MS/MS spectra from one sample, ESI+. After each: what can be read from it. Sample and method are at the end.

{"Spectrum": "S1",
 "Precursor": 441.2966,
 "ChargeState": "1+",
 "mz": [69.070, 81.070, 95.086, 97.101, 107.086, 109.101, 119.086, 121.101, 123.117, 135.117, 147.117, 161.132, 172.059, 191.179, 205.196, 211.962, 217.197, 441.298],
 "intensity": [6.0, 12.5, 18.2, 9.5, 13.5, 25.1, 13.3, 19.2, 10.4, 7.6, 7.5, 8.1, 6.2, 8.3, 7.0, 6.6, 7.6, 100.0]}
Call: Best ion formula, uncertain: C26H42NaO4+. A better scan would help confirm this. Estimated probability 0.69. RT 9.4 min.
Annotated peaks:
  69.070 C5H9+
  81.070 C6H9+
  95.086 C7H11+
  97.101 C7H13+
  107.086 C8H11+
  109.101 C8H13+
  119.086 C9H11+
  123.117 C9H15+
  161.132 C12H17+
  191.179 C14H23+
  205.196 C15H25+
  441.298 C26H42NaO4+ (precursor)
Structure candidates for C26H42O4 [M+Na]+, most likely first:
  Maxacalcitol, C=C1C(=CC=C2CCCC3(C)C2CCC3C(C)OCCC(C)(C)O)CC(O)CC1O: 21%
  other: 79%

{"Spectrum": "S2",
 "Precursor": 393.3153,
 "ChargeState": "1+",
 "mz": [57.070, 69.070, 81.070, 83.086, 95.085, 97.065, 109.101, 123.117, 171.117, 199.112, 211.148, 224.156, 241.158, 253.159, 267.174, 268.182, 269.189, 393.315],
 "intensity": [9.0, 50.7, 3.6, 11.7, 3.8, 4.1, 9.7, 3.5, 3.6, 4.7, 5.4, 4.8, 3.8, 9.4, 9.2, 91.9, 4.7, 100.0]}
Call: [M+H]+ of C28H40O; best candidate, uncertain: Ergosta-4,6,8(14),22-tetraen-3-one, CC(C)C(C)C=CC(C)C1CCC2=C3C=CC4=CC(=O)CCC4(C)C3CCC21C. Estimated probability 0.67. RT 9.7 min.
Annotated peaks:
  57.070 C4H9+
  69.070 C5H9+
  83.086 C6H11+
  95.085 C7H11+
  97.065 C6H9O+
  109.101 C8H13+
  199.112 C14H15O+
  211.148 C16H19+
  241.158 C17H21O+
  253.159 C18H21O+
  267.174 C19H23O+
  268.182 C19H24O+•
  269.189 C19H25O+
  393.315 C28H41O+ (precursor)
Structure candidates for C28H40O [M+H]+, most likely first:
  Ergosta-4,6,8(14),22-tetraen-3-one, CC(C)C(C)C=CC(C)C1CCC2=C3C=CC4=CC(=O)CCC4(C)C3CCC21C: 67%
  other: 33%

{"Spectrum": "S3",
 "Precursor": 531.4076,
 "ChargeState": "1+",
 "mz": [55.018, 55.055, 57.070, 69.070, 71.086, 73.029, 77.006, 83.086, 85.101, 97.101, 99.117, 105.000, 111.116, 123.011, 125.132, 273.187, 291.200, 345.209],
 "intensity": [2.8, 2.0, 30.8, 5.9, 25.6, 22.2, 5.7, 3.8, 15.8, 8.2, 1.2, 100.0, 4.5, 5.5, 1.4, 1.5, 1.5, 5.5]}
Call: [M+H]+ of C30H58O5S; probably CCCCCCCCCCCCOC(=O)CCSCCC(=O)OCCCCCCC(O)CCCCC or a near isomer. Class: Carboxylic acids and derivatives. Estimated probability 0.87. RT 9.8 min.
Annotated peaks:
  57.070 C4H9+
  69.070 C5H9+
  71.086 C5H11+
  73.029 C3H5O2+
  77.006 C2H5OS+
  85.101 C6H13+
  97.101 C7H13+
  105.000 C3H5O2S+
  111.116 C8H15+
  123.011 C3H7O3S+
  345.209 C18H33O4S+
Structure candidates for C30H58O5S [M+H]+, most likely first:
  Didodecyl 3,3'-sulphinylbispropionate, CCCCCCCCCCCCOC(=O)CC[S+]([O-])CCC(=O)OCCCCCCCCCCCC: 30%
  CCCCCCCCCCCCOC(=O)CCSCCC(=O)OCCCCCCC(O)CCCCC: 5%
  CCCCCCCCCCCCOC(=O)CCSCC(O)C(=O)OCCCCCCCCCCCC: 4%
  CC(C)CCCCCCCCCOC(=O)CC[S+]([O-])CCC(=O)OCCCCCCCCCC(C)C (in silico): 3%
  CCCCCCCCCCCCOC(=O)CCSCCC(=O)OCCCCCCCCCCCCO (in silico): 3%
  other: 55%

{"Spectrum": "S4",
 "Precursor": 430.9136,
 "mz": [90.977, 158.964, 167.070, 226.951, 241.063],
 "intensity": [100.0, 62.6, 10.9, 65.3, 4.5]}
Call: Likely salt cluster ion: C6H6O12Na7+. Estimated probability 0.84. RT 9.8 min.

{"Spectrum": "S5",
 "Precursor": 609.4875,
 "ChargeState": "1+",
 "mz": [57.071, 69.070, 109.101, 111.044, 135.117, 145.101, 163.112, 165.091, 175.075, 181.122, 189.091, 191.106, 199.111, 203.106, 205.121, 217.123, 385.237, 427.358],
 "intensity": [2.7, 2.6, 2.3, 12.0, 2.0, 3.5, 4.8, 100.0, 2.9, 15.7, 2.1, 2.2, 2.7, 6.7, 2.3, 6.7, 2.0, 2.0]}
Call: The ion is C40H65O4+. A better scan would help confirm this. Estimated probability 0.90. RT 10.1 min.
Annotated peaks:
  111.044 C6H7O2+
  163.112 C11H15O+
  165.091 C10H13O2+
  181.122 C11H17O2+
  203.106 C13H15O2+
  217.123 C14H17O2+

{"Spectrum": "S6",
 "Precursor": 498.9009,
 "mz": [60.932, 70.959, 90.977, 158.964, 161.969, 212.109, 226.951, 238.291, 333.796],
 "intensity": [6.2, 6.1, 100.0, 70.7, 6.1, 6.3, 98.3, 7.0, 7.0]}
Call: Likely salt cluster ion: C7H3O10F6Na6+. Estimated probability 0.96. RT 10.1 min.

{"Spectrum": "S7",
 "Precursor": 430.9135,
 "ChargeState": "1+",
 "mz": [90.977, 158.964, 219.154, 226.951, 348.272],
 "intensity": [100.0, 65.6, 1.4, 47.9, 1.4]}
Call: Likely salt cluster ion: C6H6O12Na7+. Estimated probability 0.84. RT 10.2 min.

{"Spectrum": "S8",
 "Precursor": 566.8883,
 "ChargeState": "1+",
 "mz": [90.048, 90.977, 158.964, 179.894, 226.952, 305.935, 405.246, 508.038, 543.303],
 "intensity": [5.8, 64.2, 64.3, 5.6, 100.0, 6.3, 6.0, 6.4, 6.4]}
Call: Reads as inorganic or metal-containing ion. Estimated probability 0.80. RT 10.3 min.

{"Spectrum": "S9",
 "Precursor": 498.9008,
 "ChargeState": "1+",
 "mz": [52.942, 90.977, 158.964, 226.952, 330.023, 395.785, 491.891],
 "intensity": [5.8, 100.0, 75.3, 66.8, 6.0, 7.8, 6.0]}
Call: Likely salt cluster ion: C7H3O10F6Na6+. Estimated probability 0.96. RT 10.5 min.

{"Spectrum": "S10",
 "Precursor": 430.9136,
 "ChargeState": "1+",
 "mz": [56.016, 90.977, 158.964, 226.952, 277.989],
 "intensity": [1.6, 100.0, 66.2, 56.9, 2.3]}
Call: Likely salt cluster ion: C6H6O12Na7+. Estimated probability 0.84. RT 10.5 min.

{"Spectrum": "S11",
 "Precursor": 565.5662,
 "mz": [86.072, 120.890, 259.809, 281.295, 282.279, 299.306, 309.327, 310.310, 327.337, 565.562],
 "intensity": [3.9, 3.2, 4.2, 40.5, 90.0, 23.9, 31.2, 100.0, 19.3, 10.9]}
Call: [M+H]+ of C36H72N2O2; probably N-[2-(hexadecanoylamino)ethyl]octadecanamide, CCCCCCCCCCCCCCCCCC(=O)NCCNC(=O)CCCCCCCCCCCCCCC or a near isomer. Class: Fatty Acyls. Estimated probability 0.73. RT 10.9 min.
Annotated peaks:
  281.295 C18H37N2+
  282.279 C18H36NO+
  299.306 C18H39N2O+
  309.327 C20H41N2+
  310.310 C20H40NO+
  327.337 C20H43N2O+
  565.562 C36H73N2O2+ (precursor)
Structure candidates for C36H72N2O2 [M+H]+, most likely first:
  N-[2-(hexadecanoylamino)ethyl]octadecanamide, CCCCCCCCCCCCCCCCCC(=O)NCCNC(=O)CCCCCCCCCCCCCCC: 73%
  other: 27%

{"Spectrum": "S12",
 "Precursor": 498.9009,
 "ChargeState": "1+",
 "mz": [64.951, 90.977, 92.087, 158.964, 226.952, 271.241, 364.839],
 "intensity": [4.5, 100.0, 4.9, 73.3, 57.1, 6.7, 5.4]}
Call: Likely salt cluster ion: C7H3O10F6Na6+. Estimated probability 0.96. RT 10.9 min.

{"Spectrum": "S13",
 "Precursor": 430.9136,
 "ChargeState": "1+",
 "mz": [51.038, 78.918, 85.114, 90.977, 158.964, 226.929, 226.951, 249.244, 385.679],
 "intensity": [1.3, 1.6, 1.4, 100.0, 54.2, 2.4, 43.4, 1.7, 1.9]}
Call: Likely salt cluster ion: C6H6O12Na7+. Estimated probability 0.84. RT 10.9 min.

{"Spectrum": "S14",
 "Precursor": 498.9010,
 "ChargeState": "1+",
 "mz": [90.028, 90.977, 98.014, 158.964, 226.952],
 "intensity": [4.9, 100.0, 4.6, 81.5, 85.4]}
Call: Likely salt cluster ion: C7H3O10F6Na6+. Estimated probability 0.96. RT 11.3 min.

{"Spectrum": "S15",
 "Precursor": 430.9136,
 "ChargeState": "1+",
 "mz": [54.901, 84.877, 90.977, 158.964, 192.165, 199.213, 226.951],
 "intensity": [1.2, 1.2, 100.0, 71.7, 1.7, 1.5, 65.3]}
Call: Likely salt cluster ion: C6H6O12Na7+. Estimated probability 0.84. RT 11.3 min.

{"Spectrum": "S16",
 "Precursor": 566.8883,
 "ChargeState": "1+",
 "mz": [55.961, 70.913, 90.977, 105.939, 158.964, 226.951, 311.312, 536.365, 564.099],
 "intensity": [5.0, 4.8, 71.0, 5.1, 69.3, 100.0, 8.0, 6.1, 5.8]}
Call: Reads as inorganic or metal-containing ion. Estimated probability 0.80. RT 11.3 min.

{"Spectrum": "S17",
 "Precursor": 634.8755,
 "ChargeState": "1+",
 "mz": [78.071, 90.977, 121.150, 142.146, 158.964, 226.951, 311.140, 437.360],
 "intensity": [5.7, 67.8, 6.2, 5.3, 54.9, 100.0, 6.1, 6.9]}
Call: Reads as inorganic or metal-containing ion. Estimated probability 0.80. RT 11.4 min.

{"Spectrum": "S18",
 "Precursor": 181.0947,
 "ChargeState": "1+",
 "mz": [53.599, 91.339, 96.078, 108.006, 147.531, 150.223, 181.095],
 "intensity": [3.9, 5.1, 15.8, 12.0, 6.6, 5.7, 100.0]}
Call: Ion C7H14N2NaO2+, likely [M+Na]+ of C7H14N2O2; structure open. Estimated probability 0.85. RT 11.6 min.
Annotated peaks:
  96.078 C4H11NNa+
  108.006 C3H3NNaO2+
  181.095 C7H14N2NaO2+ (precursor)

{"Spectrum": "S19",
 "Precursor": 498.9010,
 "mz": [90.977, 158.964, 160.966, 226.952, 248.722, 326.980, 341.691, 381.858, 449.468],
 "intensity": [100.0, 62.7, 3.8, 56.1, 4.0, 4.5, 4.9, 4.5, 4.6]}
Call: Likely salt cluster ion: C7H3O10F6Na6+. Estimated probability 0.96. RT 11.6 min.

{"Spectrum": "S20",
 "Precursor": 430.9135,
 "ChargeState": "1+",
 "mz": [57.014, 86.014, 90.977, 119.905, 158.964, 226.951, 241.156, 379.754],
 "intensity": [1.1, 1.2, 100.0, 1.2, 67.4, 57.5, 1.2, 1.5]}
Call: Likely salt cluster ion: C6H6O12Na7+. Estimated probability 0.84. RT 11.6 min.

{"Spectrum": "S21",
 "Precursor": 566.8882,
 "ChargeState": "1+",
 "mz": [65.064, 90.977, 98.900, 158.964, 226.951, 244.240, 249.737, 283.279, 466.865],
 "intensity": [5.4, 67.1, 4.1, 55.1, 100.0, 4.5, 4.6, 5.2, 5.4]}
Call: Reads as inorganic or metal-containing ion. Estimated probability 0.80. RT 11.7 min.

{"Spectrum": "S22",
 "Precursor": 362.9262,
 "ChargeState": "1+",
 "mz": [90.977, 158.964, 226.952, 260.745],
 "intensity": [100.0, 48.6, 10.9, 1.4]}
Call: Likely salt cluster ion: C5H5O10Na6+. Estimated probability 0.94. RT 11.7 min.

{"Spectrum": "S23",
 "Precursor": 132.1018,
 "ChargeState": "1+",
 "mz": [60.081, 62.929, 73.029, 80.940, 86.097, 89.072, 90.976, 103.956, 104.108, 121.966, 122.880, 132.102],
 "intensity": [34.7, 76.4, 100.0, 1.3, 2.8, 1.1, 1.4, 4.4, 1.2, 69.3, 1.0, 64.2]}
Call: Ion C6H14NO2+, likely [M]+ of C6H14NO2; structure open. RT 11.7 min.

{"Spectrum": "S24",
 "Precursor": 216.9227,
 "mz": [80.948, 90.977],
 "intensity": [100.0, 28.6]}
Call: Likely salt cluster ion: C2H2O4ClNa4+. Estimated probability 0.97. RT 11.8 min.

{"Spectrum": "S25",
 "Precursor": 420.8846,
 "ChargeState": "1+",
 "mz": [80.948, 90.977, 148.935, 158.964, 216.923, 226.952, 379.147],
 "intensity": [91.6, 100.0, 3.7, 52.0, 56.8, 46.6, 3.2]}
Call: Reads as inorganic or metal-containing ion. Estimated probability 0.80. RT 11.8 min.

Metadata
Source given for the study: environmental samples
Acquired on: Q Exactive
Run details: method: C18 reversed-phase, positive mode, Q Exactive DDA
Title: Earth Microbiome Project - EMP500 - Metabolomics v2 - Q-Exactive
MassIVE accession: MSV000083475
